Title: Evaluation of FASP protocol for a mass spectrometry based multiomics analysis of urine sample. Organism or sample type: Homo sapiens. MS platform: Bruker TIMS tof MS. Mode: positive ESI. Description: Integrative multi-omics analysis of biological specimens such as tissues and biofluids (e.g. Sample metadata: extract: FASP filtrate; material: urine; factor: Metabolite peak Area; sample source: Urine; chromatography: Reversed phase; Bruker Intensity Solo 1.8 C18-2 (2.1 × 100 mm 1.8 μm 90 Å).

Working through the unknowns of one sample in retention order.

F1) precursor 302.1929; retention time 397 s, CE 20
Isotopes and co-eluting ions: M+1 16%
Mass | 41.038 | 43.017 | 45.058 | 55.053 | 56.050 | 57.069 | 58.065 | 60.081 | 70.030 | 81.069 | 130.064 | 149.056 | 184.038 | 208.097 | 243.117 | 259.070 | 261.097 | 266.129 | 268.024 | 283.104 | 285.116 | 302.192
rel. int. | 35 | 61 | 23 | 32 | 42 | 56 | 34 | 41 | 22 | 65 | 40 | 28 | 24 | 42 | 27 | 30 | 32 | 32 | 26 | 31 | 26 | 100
label | C3H5+ | C2H3O+ | - | C4H7+ | C3H6N+ | C4H9+ | C3H8N+ | C3H10N+ | C3H4NO+ | C6H9+ | C9H8N+ (loss of C6H20O5) | - | - | - | - | - | - | - | - | - | - | C15H28NO5+ (precursor)
Best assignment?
Ion C15H28NO5+, likely [M+H]+ of C15H27NO5; structure open. This scan alone may not settle the call. Confidence 0.76.

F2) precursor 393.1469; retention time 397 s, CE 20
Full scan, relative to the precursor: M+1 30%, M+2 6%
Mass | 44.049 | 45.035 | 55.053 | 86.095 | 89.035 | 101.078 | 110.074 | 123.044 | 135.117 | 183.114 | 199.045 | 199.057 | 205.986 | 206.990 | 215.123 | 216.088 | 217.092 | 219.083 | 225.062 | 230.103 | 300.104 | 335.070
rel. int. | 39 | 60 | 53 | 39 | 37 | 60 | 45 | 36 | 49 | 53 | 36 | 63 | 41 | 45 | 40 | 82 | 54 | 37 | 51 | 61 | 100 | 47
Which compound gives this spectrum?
Small ions: 86.095 C5H12N+, 55.053 C4H7+, 44.049 C2H6N+. Commonly read as 86.095 (leucine or isoleucine immonium), though other structures fit. Candidate ion formulas, none certain: C15H25N2O10+, score 0.10. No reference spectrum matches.

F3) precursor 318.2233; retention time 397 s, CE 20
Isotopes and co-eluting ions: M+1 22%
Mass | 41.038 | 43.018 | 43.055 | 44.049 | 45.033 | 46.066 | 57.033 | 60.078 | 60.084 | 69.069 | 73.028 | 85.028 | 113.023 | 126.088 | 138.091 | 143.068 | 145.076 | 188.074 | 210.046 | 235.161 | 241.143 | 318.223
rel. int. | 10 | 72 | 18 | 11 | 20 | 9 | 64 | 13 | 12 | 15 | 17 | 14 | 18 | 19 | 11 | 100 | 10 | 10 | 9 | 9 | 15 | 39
label | C3H5+ | C2H3O+ | C3H7+ | C2H6N+ | C2H5O+ | C2H8N+ | C3H5O+ | - | - | C5H9+ | C3H5O2+ | C4H5O2+ | C5H5O3+ | - | C8H12NO+ (loss of C8H20O4) | C7H11O3+ (loss of C9H21NO2) | - | - | - | - | C13H21O4+ (loss of C3H11NO) | C16H32NO5+ (precursor)
What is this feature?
Tentative composition C16H32NO5+. This scan alone may not settle the call. Confidence 0.75.

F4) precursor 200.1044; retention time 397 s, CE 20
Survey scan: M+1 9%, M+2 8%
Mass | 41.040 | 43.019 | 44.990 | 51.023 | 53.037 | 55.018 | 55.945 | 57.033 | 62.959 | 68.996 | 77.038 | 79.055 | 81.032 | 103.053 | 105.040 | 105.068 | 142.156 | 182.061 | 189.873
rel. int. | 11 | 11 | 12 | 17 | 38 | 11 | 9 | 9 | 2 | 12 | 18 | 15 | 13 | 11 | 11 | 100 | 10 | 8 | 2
label | C3H5+ (loss of C10H9NO) | C2H3O+ (loss of C11H11N) | - | C4H3+ (loss of C9H11NO) | C4H5+ (loss of C9H9NO) | C3H3O+ (loss of C10H11N) | - | C3H5O+ (loss of C10H9N) | - | - | C6H5+ (loss of C7H9NO) | C6H7+ (loss of C7H7NO) | C5H5O+ (loss of C8H9N) | C8H7+ (loss of C5H7NO) | - | C8H9+ (loss of C5H5NO) | - | - | -
Annotation?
Tentative composition C13H14NO+. The call may need more than this one scan. Confidence 0.70.

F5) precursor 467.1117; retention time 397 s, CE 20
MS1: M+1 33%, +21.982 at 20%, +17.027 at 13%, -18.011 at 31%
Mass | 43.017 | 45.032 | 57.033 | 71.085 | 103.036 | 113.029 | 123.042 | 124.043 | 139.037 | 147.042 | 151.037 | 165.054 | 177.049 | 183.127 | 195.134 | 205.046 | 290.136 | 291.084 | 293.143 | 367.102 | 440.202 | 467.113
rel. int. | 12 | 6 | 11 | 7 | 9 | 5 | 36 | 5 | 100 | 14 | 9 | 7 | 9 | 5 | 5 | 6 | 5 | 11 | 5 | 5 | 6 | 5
label | C2H3O+ | C2H5O+ | C3H5O+ | C5H11+ | - | - | C7H7O2+ | - | C7H7O3+ | C9H7O2+ | C8H7O3+ | C9H9O3+ | - | - | - | C11H9O4+ | - | C15H15O6+ (loss of C6H8O6) | - | C17H19O9+ (loss of C4H4O3) | - | C21H23O12+ (precursor)
What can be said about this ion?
Tentative composition C21H23O12+. Confidence 0.60.
Structure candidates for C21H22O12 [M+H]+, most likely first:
Epicatechin-7-glucuronide, O=C(O)C1OC(Oc2cc(O)c3c(c2)OC(c2ccc(O)c(O)c2)C(O)C3)C(O)C(O)C1O (4%)
Epicatechin 3-glucuronide, O=C(O)C1OC(OC2Cc3c(O)cc(O)cc3OC2c2ccc(O)c(O)c2)C(O)C(O)C1O (4%)
Epicatechin-3'-glucuronide, O=C(O)C1OC(Oc2cc(C3Oc4cc(O)cc(O)c4CC3O)ccc2O)C(O)C(O)C1O (3%)
something else (89%)

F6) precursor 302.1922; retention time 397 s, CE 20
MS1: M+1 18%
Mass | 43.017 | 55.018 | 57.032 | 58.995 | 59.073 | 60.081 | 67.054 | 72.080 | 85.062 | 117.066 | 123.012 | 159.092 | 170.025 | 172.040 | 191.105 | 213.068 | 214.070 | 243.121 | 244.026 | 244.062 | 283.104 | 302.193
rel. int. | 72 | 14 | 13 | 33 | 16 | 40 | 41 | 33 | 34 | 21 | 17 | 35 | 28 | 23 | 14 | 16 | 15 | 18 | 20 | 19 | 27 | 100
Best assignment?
Tentative composition C15H28NO5+. This scan alone may not settle the call.

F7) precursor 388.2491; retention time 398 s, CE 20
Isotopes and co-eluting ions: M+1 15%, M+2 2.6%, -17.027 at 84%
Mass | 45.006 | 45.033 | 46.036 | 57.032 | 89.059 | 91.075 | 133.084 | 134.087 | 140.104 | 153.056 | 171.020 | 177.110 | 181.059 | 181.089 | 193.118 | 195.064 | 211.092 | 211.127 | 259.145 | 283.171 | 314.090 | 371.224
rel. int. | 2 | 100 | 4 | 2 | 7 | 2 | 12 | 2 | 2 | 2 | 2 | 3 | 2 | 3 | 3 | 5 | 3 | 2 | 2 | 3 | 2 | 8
label | - | C2H5O+ | - | - | C4H9O2+ | - | C6H13O3+ | - | - | - | - | - | - | - | - | C10H11O4+ (loss of C6H27NO5) | - | - | - | - | - | C16H35O9+ (loss of NH3)
Which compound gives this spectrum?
[M+NH4]+ of C16H34O9; best candidate, uncertain: Octaethylene glycol, OCCOCCOCCOCCOCCOCCOCCOCCO. Likely class: Organooxygen compounds. Confidence 0.69.
Structure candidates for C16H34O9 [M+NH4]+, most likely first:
Octaethylene glycol, OCCOCCOCCOCCOCCOCCOCCOCCO (69%)
something else (31%)

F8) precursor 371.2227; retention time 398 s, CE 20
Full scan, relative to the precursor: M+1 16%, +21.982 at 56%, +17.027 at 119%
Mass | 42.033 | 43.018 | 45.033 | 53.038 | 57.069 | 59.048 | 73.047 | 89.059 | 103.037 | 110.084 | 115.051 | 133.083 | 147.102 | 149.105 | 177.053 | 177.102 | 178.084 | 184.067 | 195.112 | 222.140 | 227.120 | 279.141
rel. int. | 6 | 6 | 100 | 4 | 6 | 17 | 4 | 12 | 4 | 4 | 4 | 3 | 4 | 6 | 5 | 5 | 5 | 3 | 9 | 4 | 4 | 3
label | - | C2H3O+ | C2H5O+ | - | C4H9+ | C3H7O+ | - | C4H9O2+ | C4H7O3+ | - | - | - | - | - | C10H9O3+ (loss of C6H26O6) | - | - | - | - | - | - | -
Annotation?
Tentatively Octaethylene glycol, OCCOCCOCCOCCOCCOCCOCCOCCO or a related isomer (C16H34O9, [M+H]+). Another ion of the same compound would help confirm this. Confidence 0.54.

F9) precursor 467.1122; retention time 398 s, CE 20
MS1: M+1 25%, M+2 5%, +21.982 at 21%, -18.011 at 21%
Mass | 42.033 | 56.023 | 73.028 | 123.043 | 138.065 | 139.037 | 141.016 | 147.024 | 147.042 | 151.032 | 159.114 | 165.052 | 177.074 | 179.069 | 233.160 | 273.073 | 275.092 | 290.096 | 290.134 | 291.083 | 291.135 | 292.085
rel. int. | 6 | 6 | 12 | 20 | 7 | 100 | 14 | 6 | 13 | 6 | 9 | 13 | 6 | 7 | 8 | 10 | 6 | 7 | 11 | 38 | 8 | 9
label | - | - | C3H5O2+ | C7H7O2+ | - | C7H7O3+ | C6H5O4+ | - | C9H7O2+ | - | - | C9H9O3+ | C7H13O5+ | C10H11O3+ | - | C15H13O5+ (loss of C6H10O7) | C15H15O5+ (loss of C6H8O7) | - | - | C15H15O6+ (loss of C6H8O6) | - | -
Best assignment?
Tentative composition C21H23O12+. Likely class: Flavonoids. Confidence 0.69.
Structure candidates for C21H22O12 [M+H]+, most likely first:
Epicatechin-7-glucuronide, O=C(O)C1OC(Oc2cc(O)c3c(c2)OC(c2ccc(O)c(O)c2)C(O)C3)C(O)C(O)C1O (5%)
Epicatechin-3'-glucuronide, O=C(O)C1OC(Oc2cc(C3Oc4cc(O)cc(O)c4CC3O)ccc2O)C(O)C(O)C1O (4%)
Epicatechin 3-glucuronide, O=C(O)C1OC(OC2Cc3c(O)cc(O)cc3OC2c2ccc(O)c(O)c2)C(O)C(O)C1O (4%)
something else (87%)

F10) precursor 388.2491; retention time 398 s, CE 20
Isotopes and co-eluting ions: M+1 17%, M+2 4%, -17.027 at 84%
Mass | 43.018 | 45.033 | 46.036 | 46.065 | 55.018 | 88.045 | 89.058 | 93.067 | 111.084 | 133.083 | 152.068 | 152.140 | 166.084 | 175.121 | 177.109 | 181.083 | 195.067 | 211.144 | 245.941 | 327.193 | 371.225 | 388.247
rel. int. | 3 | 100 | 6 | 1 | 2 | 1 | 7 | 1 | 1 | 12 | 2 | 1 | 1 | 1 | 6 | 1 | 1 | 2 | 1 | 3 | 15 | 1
label | - | C2H5O+ | - | - | - | - | C4H9O2+ | - | - | C6H13O3+ | - | - | - | - | - | - | - | - | - | - | C16H35O9+ (loss of NH3) | -
Best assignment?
Likely Octaethylene glycol, OCCOCCOCCOCCOCCOCCOCCOCCO (C16H34O9, [M+NH4]+). Likely class: Organooxygen compounds. Confidence 0.72.
Structure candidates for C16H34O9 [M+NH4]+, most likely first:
Octaethylene glycol, OCCOCCOCCOCCOCCOCCOCCOCCO (72%)
something else (28%)

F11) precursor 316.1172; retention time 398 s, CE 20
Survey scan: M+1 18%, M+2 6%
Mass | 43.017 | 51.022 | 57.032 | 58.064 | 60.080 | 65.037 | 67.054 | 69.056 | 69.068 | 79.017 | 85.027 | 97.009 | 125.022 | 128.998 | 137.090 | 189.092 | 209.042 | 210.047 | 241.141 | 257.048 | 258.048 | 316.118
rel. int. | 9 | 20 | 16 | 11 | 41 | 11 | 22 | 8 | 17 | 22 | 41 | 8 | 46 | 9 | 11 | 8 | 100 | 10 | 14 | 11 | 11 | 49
label | C2H3O+ | C4H3+ | C3H5O+ | C3H8N+ | C3H10N+ | C5H5+ | C5H7+ | - | C5H9+ | C5H3O+ | C4H5O2+ | C5H5S+ | C6H5O3+ (loss of C8H17NO2S) | - | - | - | C10H9O5+ (loss of C4H13NS) | - | C13H21O4+ (loss of CHNOS) | C11H13O5S+ (loss of C3H9N) | - | C14H22NO5S+ (precursor)
What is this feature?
Tentative composition C14H22NO5S+. Confidence 0.89.
Structure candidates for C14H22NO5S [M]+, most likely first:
CSCc1ccc(C(=O)OC(CC(=O)O)C[N+](C)(C)C)o1 (in silico) (19%)
something else (81%)

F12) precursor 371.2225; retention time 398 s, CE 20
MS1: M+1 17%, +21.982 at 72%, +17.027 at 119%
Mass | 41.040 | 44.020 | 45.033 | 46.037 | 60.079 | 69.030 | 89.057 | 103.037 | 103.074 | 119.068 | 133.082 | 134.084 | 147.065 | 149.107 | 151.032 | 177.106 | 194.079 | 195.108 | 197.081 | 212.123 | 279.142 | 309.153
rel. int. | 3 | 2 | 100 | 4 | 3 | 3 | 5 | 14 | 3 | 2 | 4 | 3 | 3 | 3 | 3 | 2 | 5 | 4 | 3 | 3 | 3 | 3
label | - | - | C2H5O+ | - | - | - | - | C4H7O3+ | - | - | - | - | - | - | - | - | - | - | - | - | - | -
Which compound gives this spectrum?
[M+H]+ of C16H34O9; best candidate, uncertain: Octaethylene glycol, OCCOCCOCCOCCOCCOCCOCCOCCO. Another ion of the same compound would help confirm this. Confidence 0.56.

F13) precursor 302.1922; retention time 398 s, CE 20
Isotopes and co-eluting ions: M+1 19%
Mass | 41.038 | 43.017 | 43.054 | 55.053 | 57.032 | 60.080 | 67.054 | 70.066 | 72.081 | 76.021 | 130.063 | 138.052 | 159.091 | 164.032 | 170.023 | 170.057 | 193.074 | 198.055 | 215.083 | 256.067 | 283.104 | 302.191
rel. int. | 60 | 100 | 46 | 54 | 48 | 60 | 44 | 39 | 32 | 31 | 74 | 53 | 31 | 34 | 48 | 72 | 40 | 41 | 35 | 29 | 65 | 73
label | C3H5+ | C2H3O+ | C3H7+ | C4H7+ | C3H5O+ | C3H10N+ | C5H7+ | C4H8N+ | C4H10N+ | - | C9H8N+ (loss of C6H20O5) | - | - | - | - | - | - | - | - | - | - | C15H28NO5+ (precursor)
Best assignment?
Ion C15H28NO5+, likely [M+H]+ of C15H27NO5; structure open. This scan alone may not settle the call. Confidence 0.76.

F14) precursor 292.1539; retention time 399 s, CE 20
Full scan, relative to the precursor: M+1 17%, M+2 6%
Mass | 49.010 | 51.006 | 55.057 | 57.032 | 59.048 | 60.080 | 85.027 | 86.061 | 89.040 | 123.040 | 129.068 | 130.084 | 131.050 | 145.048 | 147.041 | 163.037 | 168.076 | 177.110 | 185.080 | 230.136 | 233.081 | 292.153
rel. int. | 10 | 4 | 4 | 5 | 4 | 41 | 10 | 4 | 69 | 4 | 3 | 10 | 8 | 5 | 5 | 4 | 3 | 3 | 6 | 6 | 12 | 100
label | CH5S+ | H3O3+ | - | C3H5O+ | C3H7O+ | C3H10N+ | C4H5O2+ | C4H8NO+ | C4H9S+ | - | C10H9+ (loss of C3H17NO4S) | C6H12NO2+ (loss of C7H14O2S) | C9H7O+ (loss of C4H19NO3S) | C6H9O4+ (loss of C7H17NS) | C9H7O2+ (loss of C4H19NO2S) | - | - | C8H17O4+ (loss of C5H9NS) | C9H13O4+ (loss of C4H13NS) | C11H20NO4+ (loss of C2H6S) | C10H17O4S+ (loss of C3H9N) | C13H26NO4S+ (precursor)
Annotation?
Tentative composition C13H26NO4S+. Confidence 0.54.

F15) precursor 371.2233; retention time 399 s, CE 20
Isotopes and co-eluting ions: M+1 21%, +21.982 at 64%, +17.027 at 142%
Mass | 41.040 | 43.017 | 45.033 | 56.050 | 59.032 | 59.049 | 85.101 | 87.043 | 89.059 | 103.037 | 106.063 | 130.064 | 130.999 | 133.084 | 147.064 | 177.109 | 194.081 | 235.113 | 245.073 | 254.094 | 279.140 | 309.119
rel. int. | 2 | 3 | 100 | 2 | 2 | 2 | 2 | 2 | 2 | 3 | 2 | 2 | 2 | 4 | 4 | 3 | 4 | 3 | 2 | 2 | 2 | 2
label | - | - | C2H5O+ | - | - | - | - | - | - | - | - | - | - | - | C6H11O4+ | - | - | - | - | - | - | -
Identity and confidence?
Ion C16H35O9+, likely [M+H]+ of C16H34O9; structure open. Likely class: Organooxygen compounds. Confidence 0.82.
Structure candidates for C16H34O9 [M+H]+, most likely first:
Octaethylene glycol, OCCOCCOCCOCCOCCOCCOCCOCCO (17%)
something else (83%)
